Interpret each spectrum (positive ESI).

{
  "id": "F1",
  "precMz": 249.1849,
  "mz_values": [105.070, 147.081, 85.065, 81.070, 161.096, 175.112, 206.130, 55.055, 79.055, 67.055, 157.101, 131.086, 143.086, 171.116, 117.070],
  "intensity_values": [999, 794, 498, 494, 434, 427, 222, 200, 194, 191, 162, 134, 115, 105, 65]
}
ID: Tentative composition C16H25O2+.
Chance of each structure for C16H24O2 [M+H]+: 17% Furanofukinin, COC1c2c(C)coc2CC2CCCC(C)C21C; 6% Cc1ccc(CC(CO)CC2CCC(C)O2)cc1; 4% 1-(3-methylphenyl)-4-(oxan-2-yl)butan-2-ol, Cc1cccc(CC(O)CCC2CCCCO2)c1; 73% something else
Fragment ions: 206.130 = C13H18O2+•; 175.112 = C12H15O+ (C4H10O lost); 171.116 = C13H15+ (C3H10O2 lost); 161.096 = C11H13O+ (C5H12O lost); 147.081 = C10H11O+; 131.086 = C10H11+; 117.070 = C9H9+; 105.070 = C8H9+; 85.065 = C5H9O+; 81.070 = C6H9+; 79.055 = C6H7+; 67.055 = C5H7+; 55.055 = C4H7+

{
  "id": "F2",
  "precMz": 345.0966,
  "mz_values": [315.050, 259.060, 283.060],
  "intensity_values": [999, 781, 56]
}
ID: Tentative composition C18H17O7+.
Chance of each structure for C18H16O7 [M+H]+: 25% Xanthomicrol, COc1c(OC)c(O)c2c(=O)cc(-c3ccc(O)cc3)oc2c1OC; 75% something else
Fragment ions: 315.050 = C16H11O7+ (C2H6 lost); 283.060 = C16H11O5+ (C2H6O2 lost); 259.060 = C14H11O5+ (C4H6O2 lost)

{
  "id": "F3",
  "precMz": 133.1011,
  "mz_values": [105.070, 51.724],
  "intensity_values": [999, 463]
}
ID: Tentative composition C10H13+. May be an in-source fragment.
Fragment ions: 105.070 = C8H9+ (C2H4 lost)

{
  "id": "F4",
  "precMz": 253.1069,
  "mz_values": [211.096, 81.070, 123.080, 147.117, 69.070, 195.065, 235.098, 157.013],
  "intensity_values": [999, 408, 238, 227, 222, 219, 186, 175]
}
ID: Tentative composition C13H17O5+.
Fragment ions: 211.096 = C11H15O4+ (C2H2O lost); 195.065 = C10H11O4+ (C3H6O lost); 157.013 = C6H5O5+ (C7H12 lost); 147.117 = C11H15+; 123.080 = C8H11O+; 81.070 = C6H9+; 69.070 = C5H9+

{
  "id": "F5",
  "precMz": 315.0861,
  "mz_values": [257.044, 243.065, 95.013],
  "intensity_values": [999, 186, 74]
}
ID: Tentative composition C17H15O6+.
Fragment ions: 257.044 = C14H9O5+ (C3H6O lost); 243.065 = C14H11O4+ (C3H4O2 lost); 95.013 = C5H3O2+

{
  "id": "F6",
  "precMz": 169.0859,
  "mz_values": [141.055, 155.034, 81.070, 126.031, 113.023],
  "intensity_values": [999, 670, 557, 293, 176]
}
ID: C9H13O3+; most likely C9H12O3 as [M+H]+. No structure assigned.
Chance of each structure for C9H12O3 [M+H]+: 9% 3-butan-2-yl-4-methoxycyclobut-3-ene-1,2-dione, CCC(C)c1c(OC)c(=O)c1=O; 5% ethyl (1R,4R)-2-oxobicyclo[2.1.1]hexane-5-carboxylate, CCOC(=O)C1C2CC(=O)C1C2; 86% something else
Fragment ions: 141.055 = C7H9O3+ (C2H4 lost); 126.031 = C6H6O3+•; 113.023 = C5H5O3+ (C4H8 lost); 81.070 = C6H9+ (C3H4O3 lost)

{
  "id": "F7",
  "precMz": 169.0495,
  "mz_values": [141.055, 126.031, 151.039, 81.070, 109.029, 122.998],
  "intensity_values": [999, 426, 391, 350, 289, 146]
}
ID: Tentatively 2,6-Dimethoxyquinone, COC1=CC(=O)C=C(OC)C1=O (C8H8O4, [M+H]+).
Chance of each structure for C8H8O4 [M+H]+: 56% 2,6-Dimethoxyquinone, COC1=CC(=O)C=C(OC)C1=O; 8% 2-hydroxy-5-methoxy-3-methylcyclohexa-2,5-diene-1,4-dione, COC1=CC(=O)C(O)=C(C)C1=O; 36% something else
Fragment ions: 151.039 = C8H7O3+ (H2O lost); 141.055 = C7H9O3+ (CO lost); 126.031 = C6H6O3+•; 109.029 = C6H5O2+ (C2H4O2 lost); 81.070 = C6H9+ (C2O4 lost)

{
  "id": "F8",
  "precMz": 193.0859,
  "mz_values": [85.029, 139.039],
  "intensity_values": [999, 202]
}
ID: Tentative composition C11H13O3+. This ion alone may not settle the call.
Fragment ions: 139.039 = C7H7O3+ (C4H6 lost); 85.029 = C4H5O2+

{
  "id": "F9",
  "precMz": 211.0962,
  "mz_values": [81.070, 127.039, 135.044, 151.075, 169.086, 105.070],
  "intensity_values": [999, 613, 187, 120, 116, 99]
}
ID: Tentative composition C11H15O4+.
Fragment ions: 169.086 = C9H13O3+ (C2H2O lost); 151.075 = C9H11O2+ (C2H4O2 lost); 135.044 = C8H7O2+ (C3H8O2 lost); 127.039 = C6H7O3+ (C5H8O lost); 105.070 = C8H9+; 81.070 = C6H9+

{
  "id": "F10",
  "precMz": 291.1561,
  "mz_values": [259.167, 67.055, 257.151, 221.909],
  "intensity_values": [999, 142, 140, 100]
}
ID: Tentative composition C15H24NaO4+.

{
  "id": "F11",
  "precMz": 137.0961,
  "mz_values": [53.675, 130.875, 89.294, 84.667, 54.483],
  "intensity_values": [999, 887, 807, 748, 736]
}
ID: Tentative composition C9H13O+. May be an in-source fragment. Some main peaks are unassigned, so the spectrum may be mixed.

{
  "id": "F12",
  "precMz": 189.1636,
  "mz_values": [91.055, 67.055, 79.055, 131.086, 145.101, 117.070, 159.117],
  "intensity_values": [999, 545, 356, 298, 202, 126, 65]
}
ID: Tentative composition C14H21+.
Fragment ions: 159.117 = C12H15+ (C2H6 lost); 145.101 = C11H13+ (C3H8 lost); 131.086 = C10H11+ (C4H10 lost); 117.070 = C9H9+ (C5H12 lost); 91.055 = C7H7+ (C7H14 lost); 79.055 = C6H7+; 67.055 = C5H7+

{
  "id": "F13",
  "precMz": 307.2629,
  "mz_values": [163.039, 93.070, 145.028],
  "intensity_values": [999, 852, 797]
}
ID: Ion formula C20H35O2+; adduct and structure open. This ion alone may not settle the call.

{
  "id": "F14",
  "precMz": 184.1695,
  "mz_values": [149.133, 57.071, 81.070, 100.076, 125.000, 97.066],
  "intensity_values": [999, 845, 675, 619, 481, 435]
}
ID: Tentative composition C11H22NO+.
Chance of each structure: 11% 11-aminoundecanoicacid, NCCCCCCCCCCC(=O)O as [M+H-H2O]+; 4% 4,8-dimethylnon-7-enamide, CC(C)=CCCC(C)CCC(N)=O as [M+H]+ (in silico); 85% something else
Fragment ions: 149.133 = C11H17+ (H2O + NH3 lost); 100.076 = C5H10NO+ (C6H12 lost); 97.066 = C6H9O+ (C5H13N lost); 81.070 = C6H9+; 57.071 = C4H9+

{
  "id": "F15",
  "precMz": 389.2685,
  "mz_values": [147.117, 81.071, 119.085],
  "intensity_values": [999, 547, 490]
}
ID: Tentative composition C24H37O4+.
Chance of each structure for C24H36O4 [M+H]+: 26% CC(=O)OC1(C(C)=O)CCC2C3CC(C)C4CC(=O)CCC4(C)C3CCC21C; 11% CCC(C)(C)C(=O)OC1CCC(C(=O)OC(C)(C)c2cc(C)cc(C)c2)CC1; 6% CC(=O)OCC1=CC2CCC3C(C)(COC(C)=O)CCCC3(C)C23CCC1C3; 57% something else
Fragment ions: 147.117 = C11H15+; 119.085 = C9H11+; 81.071 = C6H9+

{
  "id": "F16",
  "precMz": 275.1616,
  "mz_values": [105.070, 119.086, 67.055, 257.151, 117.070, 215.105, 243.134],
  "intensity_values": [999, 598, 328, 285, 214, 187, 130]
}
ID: Tentative composition C15H24NaO3+. A better scan would help confirm this.
Fragment ions: 257.151 = C15H22NaO2+ (H2O lost); 215.105 = C12H16NaO2+ (C3H8O lost); 119.086 = C9H11+; 117.070 = C9H9+; 105.070 = C8H9+; 67.055 = C5H7+

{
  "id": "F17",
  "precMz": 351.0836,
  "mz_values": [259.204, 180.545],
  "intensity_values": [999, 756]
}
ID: Ion formula C18H16NaO6+; adduct and structure open. This ion alone may not settle the call. Some main peaks are unassigned, so the spectrum may be mixed.

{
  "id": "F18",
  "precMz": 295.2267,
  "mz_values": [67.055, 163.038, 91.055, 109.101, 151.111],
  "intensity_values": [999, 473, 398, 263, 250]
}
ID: Tentative composition C18H31O3+.
Fragment ions: 151.111 = C10H15O+; 109.101 = C8H13+; 91.055 = C7H7+; 67.055 = C5H7+

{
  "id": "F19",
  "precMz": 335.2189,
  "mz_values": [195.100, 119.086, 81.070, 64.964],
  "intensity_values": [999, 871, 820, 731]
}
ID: Tentative composition C18H32NaO4+. This spectrum alone may not be enough to confirm it.
Fragment ions: 195.100 = C9H16NaO3+; 119.086 = C9H11+; 81.070 = C6H9+

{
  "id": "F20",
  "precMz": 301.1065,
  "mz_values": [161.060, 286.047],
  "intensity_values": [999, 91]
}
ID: Tentative composition C17H17O5+. May be an in-source fragment.
Fragment ions: 161.060 = C10H9O2+

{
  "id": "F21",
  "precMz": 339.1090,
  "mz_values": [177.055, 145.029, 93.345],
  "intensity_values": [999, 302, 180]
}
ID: Ion formula C16H19O8+; adduct and structure open.
Fragment ions: 177.055 = C10H9O3+; 145.029 = C9H5O2+

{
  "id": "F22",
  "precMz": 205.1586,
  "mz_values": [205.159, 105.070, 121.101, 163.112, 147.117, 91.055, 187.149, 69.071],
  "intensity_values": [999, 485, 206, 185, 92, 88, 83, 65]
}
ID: C14H21O+; most likely C14H20O as [M+H]+. No structure assigned.
Fragment ions: 205.159 = C14H21O+ precursor; 187.149 = C14H19+ (H2O lost); 163.112 = C11H15O+ (C3H6 lost); 147.117 = C11H15+ (C3H6O lost); 121.101 = C9H13+ (C5H8O lost); 105.070 = C8H9+; 91.055 = C7H7+; 69.071 = C5H9+

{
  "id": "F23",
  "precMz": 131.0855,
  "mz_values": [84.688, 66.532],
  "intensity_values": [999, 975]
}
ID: Ion formula C10H11+; adduct and structure open. May be an in-source fragment. Some main peaks are unassigned, so the spectrum may be mixed.

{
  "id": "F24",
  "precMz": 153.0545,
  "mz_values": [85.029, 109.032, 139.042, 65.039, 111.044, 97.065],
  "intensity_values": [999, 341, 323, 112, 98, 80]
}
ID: Tentative composition C8H9O3+.
Fragment ions: 111.044 = C6H7O2+ (C2H2O lost); 97.065 = C6H9O+ (C2O2 lost); 85.029 = C4H5O2+ (C4H4O lost); 65.039 = C5H5+ (C3H4O3 lost)

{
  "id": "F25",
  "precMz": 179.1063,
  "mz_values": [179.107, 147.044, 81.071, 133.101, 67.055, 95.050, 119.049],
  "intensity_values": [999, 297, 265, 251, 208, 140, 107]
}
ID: Ion formula C11H15O2+; adduct and structure open.
Chance of each structure for C11H14O2 [M+H]+: 22% 8-tricyclo[5.2.1.02,6]dec-3-enyl formate, O=COC1CC2CC1C1CC=CC21; 10% 8-tricyclo[5.2.1.02,6]dec-4-enyl formate, O=COC1CC2CC1C1C=CCC21; 5% tricyclo[5.2.1.02,6]dec-8-ene-4-carboxylic acid, O=C(O)C1CC2C3C=CC(C3)C2C1; 63% something else
Fragment ions: 179.107 = C11H15O2+ precursor; 133.101 = C10H13+ (CH2O2 lost); 119.049 = C8H7O+ (C3H8O lost); 95.050 = C6H7O+ (C5H8O lost); 81.071 = C6H9+ (C5H6O2 lost); 67.055 = C5H7+
